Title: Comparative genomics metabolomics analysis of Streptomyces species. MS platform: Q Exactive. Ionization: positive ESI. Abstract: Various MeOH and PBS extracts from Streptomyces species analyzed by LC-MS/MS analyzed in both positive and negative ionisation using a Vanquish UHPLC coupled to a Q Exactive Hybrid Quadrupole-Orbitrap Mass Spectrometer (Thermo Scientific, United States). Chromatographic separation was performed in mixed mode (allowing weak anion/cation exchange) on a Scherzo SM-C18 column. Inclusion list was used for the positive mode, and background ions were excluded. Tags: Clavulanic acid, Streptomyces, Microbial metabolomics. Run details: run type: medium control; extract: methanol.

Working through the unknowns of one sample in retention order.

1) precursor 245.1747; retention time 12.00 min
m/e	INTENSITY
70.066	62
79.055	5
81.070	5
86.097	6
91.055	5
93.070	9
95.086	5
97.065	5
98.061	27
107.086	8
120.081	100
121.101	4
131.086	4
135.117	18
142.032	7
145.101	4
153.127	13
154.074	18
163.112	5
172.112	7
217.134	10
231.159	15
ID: Low-mass fragments fit 172.112 C12H14N+, 153.127 C10H17O+, 120.081 C8H10N+, 86.097 C5H12N+. Often a marker: 120.081 (phenylalanine immonium); isomers are possible.

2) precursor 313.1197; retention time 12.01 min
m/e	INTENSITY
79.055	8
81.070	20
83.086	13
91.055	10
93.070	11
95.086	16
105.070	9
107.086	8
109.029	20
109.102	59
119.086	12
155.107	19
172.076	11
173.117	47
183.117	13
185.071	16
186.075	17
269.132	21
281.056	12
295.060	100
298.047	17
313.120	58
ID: Low-mass fragments fit 173.117 C9H17O3+, 172.076 C11H10NO+, 155.107 C9H15O2+, 119.086 C9H11+, 109.102 C8H13+, 109.029 C6H5O2+, 107.086 C8H11+, 105.070 C8H9+, 95.086 C7H11+, 93.070 C7H9+, 91.055 C7H7+, 83.086 C6H11+, 81.070 C6H9+.

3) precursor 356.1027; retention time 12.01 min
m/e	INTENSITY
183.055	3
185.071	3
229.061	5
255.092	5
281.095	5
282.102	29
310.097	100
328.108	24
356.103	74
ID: [M+H]+ of C21H13N3O3; a weak lead is Pityriacitrin B, O=C(O)c1cc2c([nH]c3ccccc32)c(C(=O)c2c[nH]c3ccccc23)n1 or something close to it. (p = 0.51).
Peak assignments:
- 356.103 precursor
- 328.108 C20H14N3O2+ loss of CO
- 310.097 C20H12N3O+ loss of CH2O2
- 282.102 C19H12N3+ loss of C2H2O3
- 255.092 C18H11N2+ loss of C3H3NO3
- 229.061 C12H9N2O3+ loss of C9H5N
Candidates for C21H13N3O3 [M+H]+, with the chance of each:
- Pityriacitrin B, O=C(O)c1cc2c([nH]c3ccccc32)c(C(=O)c2c[nH]c3ccccc23)n1 0.43
- O=C(O)c1cc2c([nH]c3ccccc32)c(=O)c(-c2c[nH]c3ccccc23)n1 0.10
- something else 0.47

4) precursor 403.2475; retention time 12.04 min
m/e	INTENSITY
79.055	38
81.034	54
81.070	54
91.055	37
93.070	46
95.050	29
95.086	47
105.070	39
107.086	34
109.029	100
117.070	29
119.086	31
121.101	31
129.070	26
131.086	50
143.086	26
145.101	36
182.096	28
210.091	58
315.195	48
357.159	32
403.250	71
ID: Likely formula C24H34O5 ([M+H]+, ion C24H35O5+). (p = 0.72).
Peak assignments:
- 403.250 precursor
- 315.195 C20H27O3+ loss of C4H8O2
- 145.101 C11H13+
- 143.086 C11H11+
- 131.086 C10H11+
- 129.070 C10H9+
- 121.101 C9H13+
- 119.086 C9H11+
- 117.070 C9H9+
- 109.029 C6H5O2+
- 107.086 C8H11+
- 105.070 C8H9+
- 95.086 C7H11+
- 95.050 C6H7O+
- 93.070 C7H9+
- 91.055 C7H7+
- 81.070 C6H9+
- 81.034 C5H5O+
- 79.055 C6H7+

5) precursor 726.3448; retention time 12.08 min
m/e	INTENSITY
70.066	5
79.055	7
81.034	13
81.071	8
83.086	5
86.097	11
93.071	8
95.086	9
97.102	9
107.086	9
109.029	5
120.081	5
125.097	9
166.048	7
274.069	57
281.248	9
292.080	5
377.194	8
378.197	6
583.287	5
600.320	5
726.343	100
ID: Low-mass fragments fit 125.097 C8H13O+, 120.081 C8H10N+, 107.086 C8H11+, 97.102 C7H13+, 95.086 C7H11+, 93.071 C7H9+, 86.097 C5H12N+, 83.086 C6H11+, 79.055 C6H7+.

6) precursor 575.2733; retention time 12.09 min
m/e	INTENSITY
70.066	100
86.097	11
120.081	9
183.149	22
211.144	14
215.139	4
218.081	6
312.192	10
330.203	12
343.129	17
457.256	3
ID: Low-mass fragments fit 120.081 C8H10N+, 86.097 C5H12N+.

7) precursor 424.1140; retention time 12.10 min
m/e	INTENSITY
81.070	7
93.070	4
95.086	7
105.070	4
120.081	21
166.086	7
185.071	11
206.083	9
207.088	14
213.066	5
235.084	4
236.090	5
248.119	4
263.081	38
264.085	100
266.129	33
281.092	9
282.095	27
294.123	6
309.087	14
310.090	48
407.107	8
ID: Low-mass fragments fit 120.081 C8H10N+, 95.086 C7H11+, 81.070 C6H9+. Often a marker: 120.081 (phenylalanine immonium); isomers are possible.

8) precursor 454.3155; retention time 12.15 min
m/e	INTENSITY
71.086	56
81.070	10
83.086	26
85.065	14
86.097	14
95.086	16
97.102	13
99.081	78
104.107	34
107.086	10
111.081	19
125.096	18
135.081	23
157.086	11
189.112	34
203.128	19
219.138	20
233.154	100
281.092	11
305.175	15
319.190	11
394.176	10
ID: Low-mass fragments fit 157.086 C8H13O3+, 135.081 C9H11O+, 125.096 C8H13O+, 111.081 C7H11O+, 107.086 C8H11+, 104.107 C5H14NO+, 99.081 C6H11O+, 97.102 C7H13+, 95.086 C7H11+, 86.097 C5H12N+, 85.065 C5H9O+, 83.086 C6H11+, 81.070 C6H9+. Often a marker: 104.107 (choline); isomers are possible.
